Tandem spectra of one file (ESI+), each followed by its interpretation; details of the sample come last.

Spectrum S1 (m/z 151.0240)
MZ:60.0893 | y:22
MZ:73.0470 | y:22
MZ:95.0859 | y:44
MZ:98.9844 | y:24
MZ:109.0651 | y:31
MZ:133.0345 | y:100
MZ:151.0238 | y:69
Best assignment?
No confident match or formula. Retention time: 254 s.

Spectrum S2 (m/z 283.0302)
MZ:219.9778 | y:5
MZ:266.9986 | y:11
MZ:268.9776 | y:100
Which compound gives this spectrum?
Likely inorganic or metal-containing ion. A better scan would help confirm this. Retention time: 497 s.

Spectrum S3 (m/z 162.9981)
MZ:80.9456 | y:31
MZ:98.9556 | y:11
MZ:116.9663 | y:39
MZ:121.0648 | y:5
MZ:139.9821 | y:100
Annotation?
Likely inorganic or metal-containing ion. Retention time: 347 s.

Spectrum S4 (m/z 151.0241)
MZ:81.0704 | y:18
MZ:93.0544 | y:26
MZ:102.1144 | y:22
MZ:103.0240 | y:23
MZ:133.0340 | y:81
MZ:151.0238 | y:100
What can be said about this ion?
No confident match or formula. Retention time: 319 s.

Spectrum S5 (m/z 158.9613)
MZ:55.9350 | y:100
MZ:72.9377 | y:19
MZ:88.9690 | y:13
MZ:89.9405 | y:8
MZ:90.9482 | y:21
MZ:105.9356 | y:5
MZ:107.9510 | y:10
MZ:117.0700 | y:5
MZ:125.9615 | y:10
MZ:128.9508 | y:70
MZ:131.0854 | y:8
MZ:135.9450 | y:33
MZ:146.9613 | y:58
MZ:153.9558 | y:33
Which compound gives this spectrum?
Likely inorganic or metal-containing ion. Retention time: 477 s.

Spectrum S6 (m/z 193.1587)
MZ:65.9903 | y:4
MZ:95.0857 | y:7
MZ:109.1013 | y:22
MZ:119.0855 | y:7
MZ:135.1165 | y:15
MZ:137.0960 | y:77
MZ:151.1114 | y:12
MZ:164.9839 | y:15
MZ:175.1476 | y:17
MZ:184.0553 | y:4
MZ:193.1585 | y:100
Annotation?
Likely formula C13H20O ([M+H]+, ion C13H21O+). Retention time: 503 s.
Peak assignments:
193.1585 = precursor
175.1476 = C13H19+
151.1114 = C10H15O+
137.0960 = C9H13O+
135.1165 = C10H15+
119.0855 = C9H11+
109.1013 = C8H13+
95.0857 = C7H11+
Structure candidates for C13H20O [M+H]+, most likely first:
beta-ionone, CC(=O)C=CC1=C(C)CCCC1(C)C (0.36)
3,5,5-trimethyl-6-(2-methylprop-1-enyl)cyclohex-3-en-1-one, CC(C)=CC1C(=O)CC(C)=CC1(C)C (0.04)
not listed (0.60)

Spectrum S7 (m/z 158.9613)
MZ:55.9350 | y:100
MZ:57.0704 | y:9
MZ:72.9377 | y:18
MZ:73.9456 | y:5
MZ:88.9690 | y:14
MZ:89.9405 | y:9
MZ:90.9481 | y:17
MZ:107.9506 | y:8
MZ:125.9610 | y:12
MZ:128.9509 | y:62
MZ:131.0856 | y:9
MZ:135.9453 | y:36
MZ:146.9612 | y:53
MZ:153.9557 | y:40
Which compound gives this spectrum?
Likely inorganic or metal-containing ion. Retention time: 354 s.

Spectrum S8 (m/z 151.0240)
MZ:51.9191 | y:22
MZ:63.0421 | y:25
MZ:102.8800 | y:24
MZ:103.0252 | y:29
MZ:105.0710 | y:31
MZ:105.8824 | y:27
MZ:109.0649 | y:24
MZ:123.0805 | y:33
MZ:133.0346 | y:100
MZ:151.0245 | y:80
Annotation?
Unassigned. Retention time: 297 s.

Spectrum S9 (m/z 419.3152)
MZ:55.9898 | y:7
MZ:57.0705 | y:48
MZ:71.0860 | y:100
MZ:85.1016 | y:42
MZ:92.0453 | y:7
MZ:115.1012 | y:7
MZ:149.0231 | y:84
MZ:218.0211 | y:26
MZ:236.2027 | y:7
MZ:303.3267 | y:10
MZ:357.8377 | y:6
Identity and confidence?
By mass alone: 149.0231 C8H5O3+, 85.1016 C6H13+, 71.0860 C5H11+. Possible markers: 149.0231 (phthalate). Retention time: 491 s.

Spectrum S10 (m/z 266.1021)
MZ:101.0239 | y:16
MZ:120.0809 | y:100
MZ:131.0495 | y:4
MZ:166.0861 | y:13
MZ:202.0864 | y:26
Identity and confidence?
[M+H]+ of C13H15NO5, probably N-succinyl-phenylalanine, O=C(O)CCC(=O)NC(Cc1ccccc1)C(=O)O. Likely class: Carboxylic acids and derivatives. Retention time: 317 s.
Peak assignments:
202.0864 = C12H12NO2+
166.0861 = C9H12NO2+ (*NC(Cc1ccccc1)C(=O)O)
131.0495 = C9H7O+
120.0809 = C8H10N+ phenylalanine immonium
101.0239 = C4H5O3+ (*C(=O)CCC(=O)O)
Structure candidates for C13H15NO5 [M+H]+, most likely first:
N-succinyl-phenylalanine, O=C(O)CCC(=O)NC(Cc1ccccc1)C(=O)O (0.75)
not listed (0.25)

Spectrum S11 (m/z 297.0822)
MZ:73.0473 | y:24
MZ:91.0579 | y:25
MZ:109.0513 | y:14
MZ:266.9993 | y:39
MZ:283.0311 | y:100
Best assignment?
Likely siloxane background ion. A better scan would help confirm this. Retention time: 317 s.

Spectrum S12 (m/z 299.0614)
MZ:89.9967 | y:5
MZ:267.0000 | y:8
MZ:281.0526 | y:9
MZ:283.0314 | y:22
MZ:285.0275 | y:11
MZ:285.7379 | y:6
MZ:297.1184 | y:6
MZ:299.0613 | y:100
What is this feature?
Likely metal adduct ion. Retention time: 328 s.

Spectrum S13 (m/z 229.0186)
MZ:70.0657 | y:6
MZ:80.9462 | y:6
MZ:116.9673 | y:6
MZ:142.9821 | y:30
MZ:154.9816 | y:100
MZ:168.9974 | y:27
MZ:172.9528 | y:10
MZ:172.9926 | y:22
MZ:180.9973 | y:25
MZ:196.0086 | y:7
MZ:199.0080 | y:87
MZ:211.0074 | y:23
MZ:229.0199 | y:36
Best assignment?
Mass differences fit H2O to 211.0074, CH2O to 199.0080, C2H4O2 to 168.9974. Retention time: 265 s.

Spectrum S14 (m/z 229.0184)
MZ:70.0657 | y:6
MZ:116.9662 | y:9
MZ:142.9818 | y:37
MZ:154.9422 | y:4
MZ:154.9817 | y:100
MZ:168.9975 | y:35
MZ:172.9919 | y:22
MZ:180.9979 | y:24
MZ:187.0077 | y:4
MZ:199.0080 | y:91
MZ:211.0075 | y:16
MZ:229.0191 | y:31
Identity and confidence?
Mass differences fit H2O to 211.0075, CH2O to 199.0080, C2H4O2 to 168.9975. Retention time: 292 s.

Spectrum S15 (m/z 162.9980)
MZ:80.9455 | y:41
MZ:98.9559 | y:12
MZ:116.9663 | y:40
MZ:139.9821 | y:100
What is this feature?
Likely inorganic or metal-containing ion. Retention time: 308 s.

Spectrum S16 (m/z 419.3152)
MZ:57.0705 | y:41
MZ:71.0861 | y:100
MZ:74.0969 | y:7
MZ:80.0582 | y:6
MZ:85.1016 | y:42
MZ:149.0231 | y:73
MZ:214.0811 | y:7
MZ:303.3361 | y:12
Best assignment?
Candidate ion formulas, none certain: C26H43O4+, score 0.82. The first would be C26H42O4 as [M+H]+. If C26H43O4+: fragment formulas: 149.0231 C8H5O3+, 85.1016 C6H13+, 71.0861 C5H11+, 57.0705 C4H9+. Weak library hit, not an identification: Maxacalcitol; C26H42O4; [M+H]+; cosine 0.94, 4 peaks. Retention time: 394 s.

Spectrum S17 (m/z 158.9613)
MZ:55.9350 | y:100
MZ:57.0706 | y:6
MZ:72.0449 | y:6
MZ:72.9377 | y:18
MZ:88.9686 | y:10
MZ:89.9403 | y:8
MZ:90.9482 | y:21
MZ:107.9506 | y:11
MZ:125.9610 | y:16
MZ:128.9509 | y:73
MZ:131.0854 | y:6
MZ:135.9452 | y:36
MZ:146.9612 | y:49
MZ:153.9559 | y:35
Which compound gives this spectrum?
Likely inorganic or metal-containing ion. Retention time: 518 s.

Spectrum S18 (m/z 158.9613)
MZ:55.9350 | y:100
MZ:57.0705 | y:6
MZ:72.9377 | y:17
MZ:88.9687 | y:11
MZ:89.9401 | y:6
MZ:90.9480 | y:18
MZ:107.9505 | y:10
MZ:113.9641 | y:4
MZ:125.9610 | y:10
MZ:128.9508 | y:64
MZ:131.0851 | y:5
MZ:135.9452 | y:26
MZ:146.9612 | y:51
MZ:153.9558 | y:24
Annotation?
Likely inorganic or metal-containing ion. Retention time: 430 s.

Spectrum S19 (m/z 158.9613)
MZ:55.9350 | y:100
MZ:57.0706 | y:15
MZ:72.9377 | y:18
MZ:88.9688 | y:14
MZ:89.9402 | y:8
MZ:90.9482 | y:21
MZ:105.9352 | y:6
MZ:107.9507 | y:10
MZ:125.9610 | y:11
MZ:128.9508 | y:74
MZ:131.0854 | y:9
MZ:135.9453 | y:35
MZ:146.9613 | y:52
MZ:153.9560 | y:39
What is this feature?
Likely inorganic or metal-containing ion. Retention time: 306 s.

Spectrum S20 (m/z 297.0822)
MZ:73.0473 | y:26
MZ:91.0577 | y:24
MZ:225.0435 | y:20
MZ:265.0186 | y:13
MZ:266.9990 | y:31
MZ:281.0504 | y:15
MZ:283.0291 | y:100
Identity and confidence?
Probably not a sample metabolite as such: iron adduct ion, FeC10H25O4S+. Retention time: 289 s.

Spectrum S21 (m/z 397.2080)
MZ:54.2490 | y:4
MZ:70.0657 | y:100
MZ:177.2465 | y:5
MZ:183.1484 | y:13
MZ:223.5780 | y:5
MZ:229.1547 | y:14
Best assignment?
Likely formula C18H28N4O6 ([M+H]+, ion C18H29N4O6+). Retention time: 263 s.
Peak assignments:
229.1547 = C11H21N2O3+
70.0657 = C4H8N+

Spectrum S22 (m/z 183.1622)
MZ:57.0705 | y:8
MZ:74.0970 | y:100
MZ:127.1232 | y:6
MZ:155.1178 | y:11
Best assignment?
By mass alone: 127.1232 C7H15N2+, 74.0970 C4H12N+. Retention time: 261 s.

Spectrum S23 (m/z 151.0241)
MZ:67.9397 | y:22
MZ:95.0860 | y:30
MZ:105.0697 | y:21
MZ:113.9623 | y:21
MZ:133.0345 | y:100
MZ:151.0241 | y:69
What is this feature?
Unassigned. Retention time: 342 s.

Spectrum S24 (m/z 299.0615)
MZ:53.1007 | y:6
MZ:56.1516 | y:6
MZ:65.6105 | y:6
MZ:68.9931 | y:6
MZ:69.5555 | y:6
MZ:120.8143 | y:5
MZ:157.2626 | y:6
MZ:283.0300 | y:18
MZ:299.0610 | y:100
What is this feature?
Likely metal adduct ion. A better scan would help confirm this. Retention time: 289 s.

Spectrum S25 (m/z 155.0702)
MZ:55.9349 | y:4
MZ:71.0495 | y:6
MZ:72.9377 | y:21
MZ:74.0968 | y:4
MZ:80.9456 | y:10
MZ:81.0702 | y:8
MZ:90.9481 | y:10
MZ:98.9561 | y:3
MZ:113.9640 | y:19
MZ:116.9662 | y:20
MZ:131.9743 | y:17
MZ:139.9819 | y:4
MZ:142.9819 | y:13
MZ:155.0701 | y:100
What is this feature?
Ion formula probably C8H11O3+. The call may need more than this one scan. Much of the strong signal is not assigned to this ion. Retention time: 357 s.

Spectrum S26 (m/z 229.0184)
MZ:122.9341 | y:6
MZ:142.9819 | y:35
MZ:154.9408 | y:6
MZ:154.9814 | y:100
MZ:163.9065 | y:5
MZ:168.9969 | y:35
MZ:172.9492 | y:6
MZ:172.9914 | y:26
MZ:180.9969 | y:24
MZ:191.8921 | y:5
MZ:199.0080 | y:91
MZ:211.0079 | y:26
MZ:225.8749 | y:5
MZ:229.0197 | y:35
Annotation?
Mass differences fit H2O to 211.0079, CH2O to 199.0080, C2H4O2 to 168.9969. Retention time: 331 s.

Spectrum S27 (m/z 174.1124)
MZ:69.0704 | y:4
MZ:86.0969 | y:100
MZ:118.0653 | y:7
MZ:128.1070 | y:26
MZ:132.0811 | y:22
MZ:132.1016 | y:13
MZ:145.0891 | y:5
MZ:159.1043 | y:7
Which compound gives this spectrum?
[M+H]+ of C8H15NO3; a weak lead is N-acetyl-l-leucine, CC(=O)NC(CC(C)C)C(=O)O or something close to it. Likely class: Carboxylic acids and derivatives. Retention time: 254 s.
Peak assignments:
132.1016 = C6H14NO2+
128.1070 = C7H14NO+
86.0969 = C5H12N+
69.0704 = C5H9+
Structure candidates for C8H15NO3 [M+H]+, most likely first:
N-acetyl-l-leucine, CC(=O)NC(CC(C)C)C(=O)O (0.56)
N-Acetyl-allo-isoleucine, CCC(C)C(NC(C)=O)C(=O)O (0.06)
not listed (0.38)

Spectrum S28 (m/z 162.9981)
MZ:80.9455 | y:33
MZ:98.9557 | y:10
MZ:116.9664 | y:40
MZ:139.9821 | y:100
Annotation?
Likely inorganic or metal-containing ion. Retention time: 258 s.

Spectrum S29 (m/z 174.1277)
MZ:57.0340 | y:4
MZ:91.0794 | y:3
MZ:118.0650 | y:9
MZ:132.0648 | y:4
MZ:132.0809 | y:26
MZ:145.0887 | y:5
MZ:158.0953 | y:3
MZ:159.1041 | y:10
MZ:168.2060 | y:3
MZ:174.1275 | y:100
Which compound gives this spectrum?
[M+H]+ of C12H15N, probably 2,2,4-Trimethyl-1,2-dihydroquinoline, CC1=CC(C)(C)Nc2ccccc21. Retention time: 413 s.
Peak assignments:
174.1275 = precursor
159.1041 = C11H13N+•
145.0887 = C10H11N+•
132.0809 = C9H10N+
118.0650 = C8H8N+
Structure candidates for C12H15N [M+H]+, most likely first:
2,2,4-Trimethyl-1,2-dihydroquinoline, CC1=CC(C)(C)Nc2ccccc21 (0.81)
not listed (0.19)

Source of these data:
Organism or sample type: Escherichia coli
Mass spectrometer: Q Exactive HF
Preparation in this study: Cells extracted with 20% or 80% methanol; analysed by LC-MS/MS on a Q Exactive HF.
Genotype: wild type
Extract: 20% methanol
Strain: BW25113
Dataset: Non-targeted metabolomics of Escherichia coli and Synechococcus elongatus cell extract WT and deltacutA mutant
Tags: CutA, PII-like
